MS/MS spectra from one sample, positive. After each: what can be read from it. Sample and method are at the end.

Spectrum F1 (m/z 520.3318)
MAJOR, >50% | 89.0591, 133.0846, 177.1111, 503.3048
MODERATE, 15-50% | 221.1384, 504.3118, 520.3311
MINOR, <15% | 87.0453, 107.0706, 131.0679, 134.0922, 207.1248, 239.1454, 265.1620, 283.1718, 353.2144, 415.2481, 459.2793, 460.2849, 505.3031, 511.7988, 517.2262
Best ion formula, uncertain: C22H50NO12+. This ion alone may not settle the call. (p = 0.89). It comes off at 0.7 min.
Assigned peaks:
- m/z 520.3311 precursor
- m/z 503.3048 C22H47O12+
- m/z 459.2793 C20H43O11+
- m/z 221.1384 C10H21O5+
- m/z 177.1111 C8H17O4+
- m/z 107.0706 C4H11O3+
- m/z 89.0591 C4H9O2+

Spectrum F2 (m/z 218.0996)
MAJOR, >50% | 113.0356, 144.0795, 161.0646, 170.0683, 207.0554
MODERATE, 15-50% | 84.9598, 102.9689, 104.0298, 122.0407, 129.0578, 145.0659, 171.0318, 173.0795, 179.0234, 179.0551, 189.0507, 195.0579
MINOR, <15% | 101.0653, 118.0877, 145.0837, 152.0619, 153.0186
Formula: undetermined. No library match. It comes off at 0.7 min.

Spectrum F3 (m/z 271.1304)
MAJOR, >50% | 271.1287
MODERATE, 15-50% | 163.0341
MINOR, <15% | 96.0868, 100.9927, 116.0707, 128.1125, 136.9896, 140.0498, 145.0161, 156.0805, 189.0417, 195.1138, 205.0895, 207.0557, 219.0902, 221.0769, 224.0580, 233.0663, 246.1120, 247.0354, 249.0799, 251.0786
By mass alone: 116.0707 C5H10NO2+. Formula: undetermined. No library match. It comes off at 0.8 min.

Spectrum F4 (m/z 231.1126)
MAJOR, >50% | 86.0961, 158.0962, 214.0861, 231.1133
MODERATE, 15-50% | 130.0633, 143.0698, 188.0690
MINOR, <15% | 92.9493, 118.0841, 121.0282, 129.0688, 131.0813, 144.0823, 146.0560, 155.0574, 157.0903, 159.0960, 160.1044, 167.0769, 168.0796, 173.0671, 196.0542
Likely Tetrahydroharman-3-carboxylic acid, CC1NC(C(=O)O)Cc2c1[nH]c1ccccc21 (C13H14N2O2, [M+H]+). Class: Harmala alkaloids. This scan alone may not settle the call. (p = 0.80). It comes off at 0.8 min.
Assigned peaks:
- m/z 231.1133 precursor
- m/z 214.0861 C13H12NO2+
- m/z 168.0796 C12H10N+
- m/z 158.0962 C11H12N+
- m/z 131.0813 C5H11N2O2+
- m/z 129.0688 C10H9+
- m/z 121.0282 C7H5O2+
Ranked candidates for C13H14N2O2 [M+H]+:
- Tetrahydroharman-3-carboxylic acid, CC1NC(C(=O)O)Cc2c1[nH]c1ccccc21: 0.80
- other: 0.20

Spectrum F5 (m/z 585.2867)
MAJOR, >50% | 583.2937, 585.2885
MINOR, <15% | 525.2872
Best ion formula, uncertain: C24H50KO13+. This ion alone may not settle the call. It comes off at 0.9 min.

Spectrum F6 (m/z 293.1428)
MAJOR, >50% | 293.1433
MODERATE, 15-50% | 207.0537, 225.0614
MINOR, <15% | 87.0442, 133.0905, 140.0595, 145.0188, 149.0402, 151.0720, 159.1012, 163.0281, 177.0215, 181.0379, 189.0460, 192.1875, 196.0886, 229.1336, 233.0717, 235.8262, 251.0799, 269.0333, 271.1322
By mass alone: 159.1012 C8H15O3+, 87.0442 C4H7O2+. Formula: undetermined. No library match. It comes off at 0.9 min.

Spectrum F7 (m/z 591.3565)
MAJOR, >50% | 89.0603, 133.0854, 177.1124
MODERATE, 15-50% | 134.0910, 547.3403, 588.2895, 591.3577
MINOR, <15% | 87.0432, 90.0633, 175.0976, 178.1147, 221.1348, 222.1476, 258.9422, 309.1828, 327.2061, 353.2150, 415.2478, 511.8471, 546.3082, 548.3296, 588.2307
Likely HO-PEG13-OH, OCCOCCOCCOCCOCCOCCOCCOCCOCCOCCOCCOCCOCCO (C26H54O14, [M+H]+). Class: Organooxygen compounds. (p = 0.85). It comes off at 1.0 min.
Assigned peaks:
- m/z 591.3577 precursor
- m/z 353.2150 C16H33O8+ (piece *CCOCCOCCOCCOCCOCCOCCOCCO)
- m/z 177.1124 C8H17O4+ (piece *CCOCCOCCOCCO)
- m/z 133.0854 C6H13O3+ (piece *CCOCCOCCO)
- m/z 89.0603 C4H9O2+ (piece *CCOCCO)
- m/z 87.0432 C4H7O2+
Ranked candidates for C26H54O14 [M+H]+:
- HO-PEG13-OH, OCCOCCOCCOCCOCCOCCOCCOCCOCCOCCOCCOCCOCCO: 0.85
- other: 0.15

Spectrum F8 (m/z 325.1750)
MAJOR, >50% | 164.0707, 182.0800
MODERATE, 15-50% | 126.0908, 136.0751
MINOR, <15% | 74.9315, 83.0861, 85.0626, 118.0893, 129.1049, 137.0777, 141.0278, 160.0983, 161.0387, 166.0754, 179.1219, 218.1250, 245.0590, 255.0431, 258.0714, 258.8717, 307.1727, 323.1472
Best ion formula, uncertain: C16H25N2O5+. (p = 0.62). It comes off at 1.0 min.
Assigned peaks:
- m/z 182.0800 C9H12NO3+
- m/z 164.0707 C9H10NO2+
- m/z 136.0751 C8H10NO+
- m/z 126.0908 C7H12NO+
- m/z 83.0861 C6H11+

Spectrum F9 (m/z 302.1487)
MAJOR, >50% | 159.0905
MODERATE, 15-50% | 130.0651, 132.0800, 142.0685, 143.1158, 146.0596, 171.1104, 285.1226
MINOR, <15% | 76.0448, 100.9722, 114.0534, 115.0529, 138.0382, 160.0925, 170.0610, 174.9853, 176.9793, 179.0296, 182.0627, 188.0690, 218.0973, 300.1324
[M+H]+ of C16H19N3O3; a weak lead is trp-pro, NC(Cc1c[nH]c2ccccc12)C(=O)N1CCCC1C(=O)O or something close to it. Class: Carboxylic acids and derivatives. (p = 0.56). It comes off at 1.0 min.
Assigned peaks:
- m/z 285.1226 C16H17N2O3+
- m/z 159.0905 C10H11N2+
- m/z 146.0596 C9H8NO+
- m/z 132.0800 C9H10N+
- m/z 130.0651 C9H8N+
Ranked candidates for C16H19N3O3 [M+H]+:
- trp-pro, NC(Cc1c[nH]c2ccccc12)C(=O)N1CCCC1C(=O)O: 0.34
- other: 0.66

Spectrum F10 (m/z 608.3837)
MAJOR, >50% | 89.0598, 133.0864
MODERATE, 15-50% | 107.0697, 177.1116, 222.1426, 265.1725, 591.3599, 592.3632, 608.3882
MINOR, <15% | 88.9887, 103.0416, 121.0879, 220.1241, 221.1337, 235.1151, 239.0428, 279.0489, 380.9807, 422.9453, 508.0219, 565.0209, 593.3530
Likely HO-PEG13-OH, OCCOCCOCCOCCOCCOCCOCCOCCOCCOCCOCCOCCOCCO (C26H54O14, [M+NH4]+). Class: Organooxygen compounds. (p = 0.85). It comes off at 1.1 min.
Assigned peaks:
- m/z 608.3882 precursor
- m/z 220.1241 C17H16+•
- m/z 177.1116 C8H17O4+ (piece *CCOCCOCCOCCO)
- m/z 133.0864 C6H13O3+ (piece *CCOCCOCCO)
- m/z 107.0697 C4H11O3+ (piece *OCCOCCO)
- m/z 89.0598 C4H9O2+ (piece *CCOCCO)
Ranked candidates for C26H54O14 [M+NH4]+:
- HO-PEG13-OH, OCCOCCOCCOCCOCCOCCOCCOCCOCCOCCOCCOCCOCCO: 0.85
- other: 0.15

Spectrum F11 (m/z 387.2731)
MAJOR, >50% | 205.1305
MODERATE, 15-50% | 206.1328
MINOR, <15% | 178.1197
Best ion formula, uncertain: C20H36N4NaO2+. This scan alone may not settle the call. (p = 0.76). It comes off at 1.1 min.
Assigned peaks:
- m/z 205.1305 C10H18N2NaO+
- m/z 178.1197 C9H17NNaO+

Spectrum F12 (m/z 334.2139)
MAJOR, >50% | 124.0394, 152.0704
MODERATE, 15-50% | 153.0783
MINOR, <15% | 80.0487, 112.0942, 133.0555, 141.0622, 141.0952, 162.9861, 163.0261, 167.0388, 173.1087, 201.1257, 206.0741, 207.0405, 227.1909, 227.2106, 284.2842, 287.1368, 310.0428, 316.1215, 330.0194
By mass alone: 152.0704 C8H10NO2+, 124.0394 C6H6NO2+, 80.0487 C5H6N+. Ranked ion formulas (unconfirmed): C16H33NO4P+, score 0.09. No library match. It comes off at 1.2 min.

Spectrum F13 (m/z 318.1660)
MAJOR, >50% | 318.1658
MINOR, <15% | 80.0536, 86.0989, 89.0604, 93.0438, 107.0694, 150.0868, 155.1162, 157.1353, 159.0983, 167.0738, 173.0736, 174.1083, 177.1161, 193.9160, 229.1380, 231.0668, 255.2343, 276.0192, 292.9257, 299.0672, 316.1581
Best ion formula, uncertain: C13H24N3O6+. This spectrum alone may not be enough to confirm it. It comes off at 1.2 min.

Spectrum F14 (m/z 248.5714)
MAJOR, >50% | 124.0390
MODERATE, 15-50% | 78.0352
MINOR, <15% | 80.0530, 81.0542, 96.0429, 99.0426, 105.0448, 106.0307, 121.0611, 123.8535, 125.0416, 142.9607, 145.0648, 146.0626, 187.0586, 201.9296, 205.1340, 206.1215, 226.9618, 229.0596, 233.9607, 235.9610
Formula: undetermined. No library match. It comes off at 1.3 min.

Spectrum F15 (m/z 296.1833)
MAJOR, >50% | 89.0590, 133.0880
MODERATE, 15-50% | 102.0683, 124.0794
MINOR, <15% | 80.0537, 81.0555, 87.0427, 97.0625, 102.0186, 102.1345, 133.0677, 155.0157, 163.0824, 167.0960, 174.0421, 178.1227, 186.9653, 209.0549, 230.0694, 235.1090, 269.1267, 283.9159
By mass alone: 102.0186 C3H4NO3+, 89.0590 C4H9O2+. Formula: undetermined. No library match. It comes off at 1.3 min.

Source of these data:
Organism: Homo sapiens
MS platform: maXis
Material: feces (swab extract)
Extract: 90% ethanol-water
Dataset: AMG Veg 500 09222016
